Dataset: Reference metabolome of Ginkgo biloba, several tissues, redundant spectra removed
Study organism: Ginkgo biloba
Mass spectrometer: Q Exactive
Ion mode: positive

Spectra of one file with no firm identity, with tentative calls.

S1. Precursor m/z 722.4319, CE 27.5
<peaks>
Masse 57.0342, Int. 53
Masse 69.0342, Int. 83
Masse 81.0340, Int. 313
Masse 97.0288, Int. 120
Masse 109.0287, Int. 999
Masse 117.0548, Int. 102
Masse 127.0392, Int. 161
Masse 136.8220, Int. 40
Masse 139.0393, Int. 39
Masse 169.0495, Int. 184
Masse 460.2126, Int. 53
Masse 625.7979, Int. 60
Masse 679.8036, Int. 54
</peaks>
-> Tentative composition C35H64NO14+.
Peak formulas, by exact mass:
  57.0342 C3H5O+
  69.0342 C4H5O+
  81.0340 C5H5O+
  97.0288 C5H5O2+
  109.0287 C6H5O2+
  117.0548 C5H9O3+
  127.0392 C6H7O3+
  169.0495 C8H9O4+

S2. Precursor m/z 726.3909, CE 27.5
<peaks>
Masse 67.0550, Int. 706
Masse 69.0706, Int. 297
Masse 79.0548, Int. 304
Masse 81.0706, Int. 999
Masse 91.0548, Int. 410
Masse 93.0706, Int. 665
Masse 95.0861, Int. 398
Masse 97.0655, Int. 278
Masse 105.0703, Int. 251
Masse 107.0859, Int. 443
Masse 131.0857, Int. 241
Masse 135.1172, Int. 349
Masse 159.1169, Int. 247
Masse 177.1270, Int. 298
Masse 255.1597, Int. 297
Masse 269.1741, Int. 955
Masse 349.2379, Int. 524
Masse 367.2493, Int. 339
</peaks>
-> By mass alone: 159.1169 C12H15+, 135.1172 C10H15+, 131.0857 C10H11+, 107.0859 C8H11+, 105.0703 C8H9+, 95.0861 C7H11+, 91.0548 C7H7+, 79.0548 C6H7+.

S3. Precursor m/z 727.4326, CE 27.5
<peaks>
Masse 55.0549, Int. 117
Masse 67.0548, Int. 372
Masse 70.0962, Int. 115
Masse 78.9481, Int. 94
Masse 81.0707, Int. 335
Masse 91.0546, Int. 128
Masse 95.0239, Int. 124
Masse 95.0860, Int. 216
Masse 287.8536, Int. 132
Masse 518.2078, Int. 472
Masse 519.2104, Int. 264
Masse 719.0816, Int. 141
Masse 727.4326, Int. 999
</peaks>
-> By mass alone: 95.0860 C7H11+, 95.0239 C4H3N2O+, 91.0546 C7H7+, 67.0548 C5H7+.

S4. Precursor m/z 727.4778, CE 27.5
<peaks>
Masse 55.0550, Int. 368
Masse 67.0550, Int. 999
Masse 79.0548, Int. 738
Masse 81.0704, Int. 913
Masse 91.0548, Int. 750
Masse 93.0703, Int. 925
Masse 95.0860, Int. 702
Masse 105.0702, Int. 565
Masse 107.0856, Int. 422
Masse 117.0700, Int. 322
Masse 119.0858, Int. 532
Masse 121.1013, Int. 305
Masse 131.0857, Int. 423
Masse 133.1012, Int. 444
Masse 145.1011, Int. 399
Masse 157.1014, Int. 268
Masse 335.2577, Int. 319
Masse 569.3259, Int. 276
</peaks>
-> By mass alone: 157.1014 C12H13+, 145.1011 C11H13+, 133.1012 C10H13+, 131.0857 C10H11+, 121.1013 C9H13+, 119.0858 C9H11+, 117.0700 C9H9+, 107.0856 C8H11+, 105.0702 C8H9+, 95.0860 C7H11+, 93.0703 C7H9+, 91.0548 C7H7+, 81.0704 C6H9+, 79.0548 C6H7+.

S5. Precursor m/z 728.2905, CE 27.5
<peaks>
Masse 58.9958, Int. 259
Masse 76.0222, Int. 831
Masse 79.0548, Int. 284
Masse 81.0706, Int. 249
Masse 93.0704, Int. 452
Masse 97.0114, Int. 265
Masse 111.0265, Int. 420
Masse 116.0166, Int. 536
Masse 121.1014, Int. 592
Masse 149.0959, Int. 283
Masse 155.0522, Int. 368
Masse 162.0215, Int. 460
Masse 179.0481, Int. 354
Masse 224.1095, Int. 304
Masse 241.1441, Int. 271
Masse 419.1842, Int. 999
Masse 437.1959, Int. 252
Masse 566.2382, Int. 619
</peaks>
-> Neutral losses: C6H10O5 to 566.2382. By mass alone: 149.0959 C10H13O+, 121.1014 C9H13+, 93.0704 C7H9+, 79.0548 C6H7+.

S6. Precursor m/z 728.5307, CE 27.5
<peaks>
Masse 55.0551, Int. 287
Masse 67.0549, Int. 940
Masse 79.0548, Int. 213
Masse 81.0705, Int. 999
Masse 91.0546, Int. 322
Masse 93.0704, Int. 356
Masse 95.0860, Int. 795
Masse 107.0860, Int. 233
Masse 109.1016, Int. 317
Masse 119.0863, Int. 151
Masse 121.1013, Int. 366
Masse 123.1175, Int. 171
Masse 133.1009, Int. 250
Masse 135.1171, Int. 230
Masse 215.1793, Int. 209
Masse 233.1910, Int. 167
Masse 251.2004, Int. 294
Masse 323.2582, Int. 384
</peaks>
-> By mass alone: 135.1171 C10H15+, 133.1009 C10H13+, 121.1013 C9H13+, 109.1016 C8H13+, 107.0860 C8H11+, 95.0860 C7H11+, 93.0704 C7H9+, 91.0546 C7H7+, 81.0705 C6H9+, 79.0548 C6H7+.

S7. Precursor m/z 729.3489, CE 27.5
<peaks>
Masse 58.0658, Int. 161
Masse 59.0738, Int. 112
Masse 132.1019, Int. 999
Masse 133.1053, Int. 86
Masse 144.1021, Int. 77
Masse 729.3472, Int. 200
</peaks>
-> By mass alone: 144.1021 C7H14NO2+, 132.1019 C6H14NO2+.

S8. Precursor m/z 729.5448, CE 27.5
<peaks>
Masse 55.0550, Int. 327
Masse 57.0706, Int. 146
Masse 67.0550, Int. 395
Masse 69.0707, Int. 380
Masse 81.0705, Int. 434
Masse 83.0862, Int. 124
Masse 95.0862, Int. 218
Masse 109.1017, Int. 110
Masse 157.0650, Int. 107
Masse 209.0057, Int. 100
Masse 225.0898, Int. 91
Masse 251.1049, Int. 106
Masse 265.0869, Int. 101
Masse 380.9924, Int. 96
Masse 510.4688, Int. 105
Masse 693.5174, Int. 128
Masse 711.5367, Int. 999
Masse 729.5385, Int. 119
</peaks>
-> Neutral losses: H2O to 711.5367. By mass alone: 109.1017 C8H13+, 95.0862 C7H11+.

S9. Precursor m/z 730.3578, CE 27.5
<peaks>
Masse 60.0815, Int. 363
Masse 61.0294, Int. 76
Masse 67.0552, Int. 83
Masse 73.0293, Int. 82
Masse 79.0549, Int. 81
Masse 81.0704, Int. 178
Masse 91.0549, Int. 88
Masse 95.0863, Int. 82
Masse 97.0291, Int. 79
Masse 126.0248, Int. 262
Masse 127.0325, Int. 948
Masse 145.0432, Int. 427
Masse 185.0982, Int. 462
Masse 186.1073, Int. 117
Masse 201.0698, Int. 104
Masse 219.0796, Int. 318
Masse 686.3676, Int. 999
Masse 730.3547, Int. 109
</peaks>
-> Neutral losses: CO2 to 686.3676. By mass alone: 97.0291 C5H5O2+, 81.0704 C6H9+.

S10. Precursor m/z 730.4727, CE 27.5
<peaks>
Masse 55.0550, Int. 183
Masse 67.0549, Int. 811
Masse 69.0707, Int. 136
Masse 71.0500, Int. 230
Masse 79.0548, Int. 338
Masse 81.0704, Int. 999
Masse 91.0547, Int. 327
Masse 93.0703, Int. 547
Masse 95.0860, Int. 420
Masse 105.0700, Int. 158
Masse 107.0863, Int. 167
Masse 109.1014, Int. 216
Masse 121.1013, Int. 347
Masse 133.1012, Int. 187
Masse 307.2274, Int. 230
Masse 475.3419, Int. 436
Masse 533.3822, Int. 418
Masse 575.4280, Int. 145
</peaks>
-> Likely formula C38H64O12 ([M+NH4]+, ion C38H68NO12+).
Peak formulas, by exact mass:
  55.0550 C4H7+
  67.0549 C5H7+
  69.0707 C5H9+
  71.0500 C4H7O+
  79.0548 C6H7+
  81.0704 C6H9+
  91.0547 C7H7+
  93.0703 C7H9+
  95.0860 C7H11+
  105.0700 C8H9+
  107.0863 C8H11+
  109.1014 C8H13+
  121.1013 C9H13+
  133.1012 C10H13+
  307.2274 C19H31O3+
  475.3419 C29H47O5+

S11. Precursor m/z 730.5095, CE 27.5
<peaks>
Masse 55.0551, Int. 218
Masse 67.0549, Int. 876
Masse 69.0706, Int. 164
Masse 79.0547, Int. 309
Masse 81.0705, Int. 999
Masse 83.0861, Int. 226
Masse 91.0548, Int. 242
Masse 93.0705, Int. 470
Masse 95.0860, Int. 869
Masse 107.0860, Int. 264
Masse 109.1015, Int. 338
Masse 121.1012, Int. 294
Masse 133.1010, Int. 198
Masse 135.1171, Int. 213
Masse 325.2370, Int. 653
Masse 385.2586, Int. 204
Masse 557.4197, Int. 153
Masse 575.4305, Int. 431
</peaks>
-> Tentative composition C39H72NO11+.
Peak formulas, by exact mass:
  55.0551 C4H7+
  67.0549 C5H7+
  69.0706 C5H9+
  79.0547 C6H7+
  81.0705 C6H9+
  83.0861 C6H11+
  91.0548 C7H7+
  93.0705 C7H9+
  95.0860 C7H11+
  107.0860 C8H11+
  109.1015 C8H13+
  121.1012 C9H13+
  133.1010 C10H13+
  135.1171 C10H15+
  325.2370 C19H33O4+
  385.2586 C21H37O6+

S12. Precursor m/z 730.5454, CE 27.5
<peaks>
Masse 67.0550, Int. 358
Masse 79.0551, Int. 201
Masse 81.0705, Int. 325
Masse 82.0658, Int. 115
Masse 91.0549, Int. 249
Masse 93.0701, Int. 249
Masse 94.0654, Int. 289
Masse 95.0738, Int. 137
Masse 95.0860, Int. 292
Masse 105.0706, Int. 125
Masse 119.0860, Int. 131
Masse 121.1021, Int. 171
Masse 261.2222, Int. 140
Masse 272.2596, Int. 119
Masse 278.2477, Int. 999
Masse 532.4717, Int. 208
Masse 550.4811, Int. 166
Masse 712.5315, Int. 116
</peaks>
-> Neutral losses: C6H12O6 to 550.4811. By mass alone: 119.0860 C9H11+, 95.0860 C7H11+, 94.0654 C6H8N+, 93.0701 C7H9+, 91.0549 C7H7+, 82.0658 C5H8N+, 81.0705 C6H9+.

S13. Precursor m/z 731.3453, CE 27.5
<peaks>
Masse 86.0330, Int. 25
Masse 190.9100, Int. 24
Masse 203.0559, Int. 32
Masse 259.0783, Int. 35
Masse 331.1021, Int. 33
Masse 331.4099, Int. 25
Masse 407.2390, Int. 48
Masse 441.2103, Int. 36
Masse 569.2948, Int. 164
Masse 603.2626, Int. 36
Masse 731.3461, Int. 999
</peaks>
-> Neutral losses: C6H10O5 to 569.2948, C12H20O10 to 407.2390.

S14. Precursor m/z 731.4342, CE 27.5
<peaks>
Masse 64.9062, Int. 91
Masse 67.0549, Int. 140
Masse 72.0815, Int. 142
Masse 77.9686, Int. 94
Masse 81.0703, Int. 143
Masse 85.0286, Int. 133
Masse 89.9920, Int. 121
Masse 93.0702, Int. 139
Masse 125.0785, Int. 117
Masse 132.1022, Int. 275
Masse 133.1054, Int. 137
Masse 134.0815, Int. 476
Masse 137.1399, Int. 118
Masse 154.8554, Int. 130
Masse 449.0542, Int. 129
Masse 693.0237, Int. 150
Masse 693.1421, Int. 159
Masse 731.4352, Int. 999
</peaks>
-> By mass alone: 134.0815 C5H12NO3+, 132.1022 C6H14NO2+, 93.0702 C7H9+, 85.0286 C4H5O2+, 81.0703 C6H9+.

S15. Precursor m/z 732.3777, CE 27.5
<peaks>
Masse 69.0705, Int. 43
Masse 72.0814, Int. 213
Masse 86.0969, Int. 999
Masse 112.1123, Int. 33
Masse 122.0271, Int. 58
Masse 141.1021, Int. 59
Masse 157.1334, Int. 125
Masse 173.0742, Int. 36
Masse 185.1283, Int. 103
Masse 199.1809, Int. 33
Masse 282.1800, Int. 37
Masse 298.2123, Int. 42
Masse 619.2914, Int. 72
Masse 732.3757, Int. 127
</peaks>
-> By mass alone: 157.1334 C8H17N2O+, 141.1021 C7H13N2O+, 86.0969 C5H12N+.

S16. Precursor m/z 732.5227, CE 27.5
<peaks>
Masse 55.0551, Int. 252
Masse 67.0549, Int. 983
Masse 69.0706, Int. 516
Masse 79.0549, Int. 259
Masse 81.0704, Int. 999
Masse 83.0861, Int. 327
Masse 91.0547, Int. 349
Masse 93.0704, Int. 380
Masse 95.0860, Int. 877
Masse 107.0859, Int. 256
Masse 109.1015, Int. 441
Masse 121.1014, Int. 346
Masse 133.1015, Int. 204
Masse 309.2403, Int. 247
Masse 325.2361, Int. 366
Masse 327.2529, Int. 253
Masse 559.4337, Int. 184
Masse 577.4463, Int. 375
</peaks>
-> By mass alone: 133.1015 C10H13+, 121.1014 C9H13+, 109.1015 C8H13+, 107.0859 C8H11+, 95.0860 C7H11+, 93.0704 C7H9+, 91.0547 C7H7+, 83.0861 C6H11+, 81.0704 C6H9+.

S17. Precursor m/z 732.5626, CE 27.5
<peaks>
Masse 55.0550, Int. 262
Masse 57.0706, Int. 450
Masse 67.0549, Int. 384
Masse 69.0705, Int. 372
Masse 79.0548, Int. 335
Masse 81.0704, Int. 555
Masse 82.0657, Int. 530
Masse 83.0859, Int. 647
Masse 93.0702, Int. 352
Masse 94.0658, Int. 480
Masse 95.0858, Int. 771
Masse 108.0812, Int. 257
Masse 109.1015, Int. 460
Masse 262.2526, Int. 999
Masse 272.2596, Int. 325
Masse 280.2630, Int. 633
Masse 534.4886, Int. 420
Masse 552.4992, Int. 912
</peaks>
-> Tentative composition C40H78NO10+.
Peak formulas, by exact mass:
  55.0550 C4H7+
  57.0706 C4H9+
  67.0549 C5H7+
  69.0705 C5H9+
  79.0548 C6H7+
  81.0704 C6H9+
  82.0657 C5H8N+
  83.0859 C6H11+
  93.0702 C7H9+
  94.0658 C6H8N+
  95.0858 C7H11+
  108.0812 C7H10N+
  109.1015 C8H13+
  262.2526 C18H32N+
  272.2596 C16H34NO2+
  280.2630 C18H34NO+
  534.4886 C34H64NO3+
  552.4992 C34H66NO4+

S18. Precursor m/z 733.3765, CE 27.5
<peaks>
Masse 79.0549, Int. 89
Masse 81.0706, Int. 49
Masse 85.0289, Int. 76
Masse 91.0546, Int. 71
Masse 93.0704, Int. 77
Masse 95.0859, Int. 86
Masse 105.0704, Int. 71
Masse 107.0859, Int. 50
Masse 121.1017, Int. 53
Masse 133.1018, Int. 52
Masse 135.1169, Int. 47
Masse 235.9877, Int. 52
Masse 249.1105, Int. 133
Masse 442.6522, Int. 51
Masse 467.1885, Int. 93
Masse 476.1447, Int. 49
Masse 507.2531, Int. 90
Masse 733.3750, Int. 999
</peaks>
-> Tentative composition C37H58NaO13+.
Peak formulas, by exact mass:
  79.0549 C6H7+
  81.0706 C6H9+
  85.0289 C4H5O2+
  91.0546 C7H7+
  93.0704 C7H9+
  95.0859 C7H11+
  105.0704 C8H9+
  107.0859 C8H11+
  121.1017 C9H13+
  133.1018 C10H13+
  135.1169 C10H15+
  249.1105 C12H18NaO4+
  467.1885 C21H32NaO10+
  733.3750 C37H58NaO13+ (precursor)

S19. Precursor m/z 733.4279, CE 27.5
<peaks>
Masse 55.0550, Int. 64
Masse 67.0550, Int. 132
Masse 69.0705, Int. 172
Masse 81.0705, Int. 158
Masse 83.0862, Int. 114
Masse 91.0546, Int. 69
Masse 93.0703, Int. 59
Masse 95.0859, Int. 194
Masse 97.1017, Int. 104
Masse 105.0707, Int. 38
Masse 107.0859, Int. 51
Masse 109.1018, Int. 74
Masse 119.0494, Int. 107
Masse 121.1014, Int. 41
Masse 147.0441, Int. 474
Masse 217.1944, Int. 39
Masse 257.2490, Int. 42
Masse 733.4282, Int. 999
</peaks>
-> By mass alone: 121.1014 C9H13+, 109.1018 C8H13+, 107.0859 C8H11+, 97.1017 C7H13+, 95.0859 C7H11+, 93.0703 C7H9+, 91.0546 C7H7+, 83.0862 C6H11+.

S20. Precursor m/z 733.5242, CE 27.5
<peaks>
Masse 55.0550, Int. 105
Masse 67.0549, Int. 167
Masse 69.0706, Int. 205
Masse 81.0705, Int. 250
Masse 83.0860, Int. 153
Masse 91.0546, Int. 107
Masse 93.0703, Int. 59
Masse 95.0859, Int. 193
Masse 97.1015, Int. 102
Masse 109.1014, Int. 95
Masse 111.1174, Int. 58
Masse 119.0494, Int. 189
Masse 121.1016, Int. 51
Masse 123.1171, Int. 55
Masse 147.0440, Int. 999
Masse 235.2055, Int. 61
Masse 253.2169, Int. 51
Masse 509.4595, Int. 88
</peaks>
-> Ranked ion formulas (unconfirmed): C43H73O9+ 0.73. If right, neutral C43H72O9, [M+H]+. Under C43H73O9+: fragment formulas: 253.2169 C16H29O2+, 235.2055 C16H27O+, 147.0440 C9H7O2+, 123.1171 C9H15+, 121.1016 C9H13+, 119.0494 C8H7O+, 111.1174 C8H15+, 109.1014 C8H13+, 97.1015 C7H13+, 95.0859 C7H11+, 93.0703 C7H9+, 91.0546 C7H7+, 83.0860 C6H11+, 81.0705 C6H9+, 69.0706 C5H9+, 67.0549 C5H7+, 55.0550 C4H7+.

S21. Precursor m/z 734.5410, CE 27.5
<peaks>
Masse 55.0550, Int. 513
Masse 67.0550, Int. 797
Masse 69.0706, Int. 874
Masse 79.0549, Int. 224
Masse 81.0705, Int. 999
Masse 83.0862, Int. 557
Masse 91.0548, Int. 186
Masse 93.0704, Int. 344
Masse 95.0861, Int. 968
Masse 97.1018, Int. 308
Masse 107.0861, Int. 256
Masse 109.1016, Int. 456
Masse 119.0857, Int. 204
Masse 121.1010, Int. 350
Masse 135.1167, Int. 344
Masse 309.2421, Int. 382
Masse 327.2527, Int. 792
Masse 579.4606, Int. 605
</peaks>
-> By mass alone: 135.1167 C10H15+, 121.1010 C9H13+, 119.0857 C9H11+, 109.1016 C8H13+, 107.0861 C8H11+, 97.1018 C7H13+, 95.0861 C7H11+, 93.0704 C7H9+, 91.0548 C7H7+, 83.0862 C6H11+, 81.0705 C6H9+.

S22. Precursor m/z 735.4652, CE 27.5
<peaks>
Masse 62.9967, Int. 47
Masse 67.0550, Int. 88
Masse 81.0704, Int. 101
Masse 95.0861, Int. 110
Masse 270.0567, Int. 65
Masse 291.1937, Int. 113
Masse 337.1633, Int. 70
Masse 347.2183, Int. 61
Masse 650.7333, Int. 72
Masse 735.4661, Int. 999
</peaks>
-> Tentative composition C39H68NaO11+.
Peak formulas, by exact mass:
  67.0550 C5H7+
  81.0704 C6H9+
  95.0861 C7H11+
  291.1937 C16H28NaO3+
  337.1633 C16H26NaO6+
  735.4661 C39H68NaO11+ (precursor)
Possible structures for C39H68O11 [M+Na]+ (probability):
  dolabelide D, CCCC(CC(C)=CC1OC(=O)C(C)C(O)C(C)CCC(O)CC(OC(C)=O)CC(O)CCC(C)=CCCCC(O)CC(O)C1C)OC(C)=O (0.42)
  other (0.58)

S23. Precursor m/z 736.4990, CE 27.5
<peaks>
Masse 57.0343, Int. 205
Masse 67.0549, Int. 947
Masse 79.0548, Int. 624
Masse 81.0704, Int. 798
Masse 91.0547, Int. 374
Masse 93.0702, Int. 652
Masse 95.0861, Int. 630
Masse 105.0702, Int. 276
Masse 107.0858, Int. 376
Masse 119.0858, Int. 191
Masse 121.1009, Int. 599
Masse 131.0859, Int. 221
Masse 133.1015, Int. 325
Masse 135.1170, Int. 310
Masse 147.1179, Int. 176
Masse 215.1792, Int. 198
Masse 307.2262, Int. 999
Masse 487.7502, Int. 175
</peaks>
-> By mass alone: 135.1170 C10H15+, 133.1015 C10H13+, 131.0859 C10H11+, 121.1009 C9H13+, 119.0858 C9H11+, 107.0858 C8H11+, 105.0702 C8H9+, 95.0861 C7H11+, 93.0702 C7H9+, 91.0547 C7H7+, 81.0704 C6H9+, 79.0548 C6H7+.

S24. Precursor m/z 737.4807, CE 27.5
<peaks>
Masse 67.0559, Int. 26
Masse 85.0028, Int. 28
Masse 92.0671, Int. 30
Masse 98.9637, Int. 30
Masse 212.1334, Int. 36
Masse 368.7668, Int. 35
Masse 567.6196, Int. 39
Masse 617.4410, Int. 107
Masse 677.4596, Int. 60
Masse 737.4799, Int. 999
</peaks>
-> Tentative composition C39H70NaO11+.

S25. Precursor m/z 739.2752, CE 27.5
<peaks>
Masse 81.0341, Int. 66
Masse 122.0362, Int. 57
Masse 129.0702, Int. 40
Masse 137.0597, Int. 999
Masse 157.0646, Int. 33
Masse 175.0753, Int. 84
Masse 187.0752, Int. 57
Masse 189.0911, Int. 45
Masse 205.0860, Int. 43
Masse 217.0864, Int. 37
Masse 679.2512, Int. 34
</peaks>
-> Ranked ion formulas (unconfirmed): C42H43O12+ 0.65. If right, neutral C42H42O12, [M+H]+. Under C42H43O12+: peaks explained: 205.0860 C12H13O3+, 189.0911 C12H13O2+, 187.0752 C12H11O2+, 175.0753 C11H11O2+, 137.0597 C8H9O2+, 129.0702 C10H9+, 81.0341 C5H5O+.
